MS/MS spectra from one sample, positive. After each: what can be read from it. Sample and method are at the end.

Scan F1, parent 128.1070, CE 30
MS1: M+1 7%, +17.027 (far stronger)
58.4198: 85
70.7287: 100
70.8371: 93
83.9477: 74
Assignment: Tentative composition C7H14NO+. A better scan would help confirm this. Some main peaks are unassigned, so the spectrum may be mixed. Elutes at 51 s.

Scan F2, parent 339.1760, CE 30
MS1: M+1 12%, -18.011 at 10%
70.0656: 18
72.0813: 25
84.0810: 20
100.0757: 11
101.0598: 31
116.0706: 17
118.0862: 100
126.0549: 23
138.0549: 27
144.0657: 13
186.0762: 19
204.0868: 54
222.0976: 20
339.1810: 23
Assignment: Formula candidates: C13H27N2O8+ 0.71. If right, neutral C13H26N2O8, [M+H]+. Under C13H27N2O8+: fragment formulas: 222.0976 C8H16NO6+, 204.0868 C8H14NO5+, 186.0762 C8H12NO4+, 144.0657 C6H10NO3+, 138.0549 C7H8NO2+, 126.0549 C6H8NO2+, 118.0862 C5H12NO2+, 116.0706 C5H10NO2+, 101.0598 C5H9O2+, 100.0757 C5H10NO+, 84.0810 C5H10N+, 72.0813 C4H10N+, 70.0656 C4H8N+. Elutes at 51 s.

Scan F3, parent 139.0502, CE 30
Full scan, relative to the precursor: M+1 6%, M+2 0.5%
66.9809: 2
93.0446: 10 = C5H5N2+ (loss of CH2O2)
95.0603: 17 = C5H7N2+ (loss of CO2)
97.0397: 3
121.0396: 83 = C6H5N2O+ (loss of H2O)
139.0501: 100 = C6H7N2O2+ (precursor)
Assignment: Likely Urocanic acid, O=C(O)C=Cc1cnc[nH]1 (C6H6N2O2, [M+H]+). Class: Azoles. Confidence 0.81. Elutes at 51 s.
Possible structures for C6H6N2O2 [M+H]+ (probability): Urocanic acid, O=C(O)C=Cc1cnc[nH]1: 0.81; other: 0.19

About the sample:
Mass spectrometer: Thermo Scientific Q Exactive Plus
Accession: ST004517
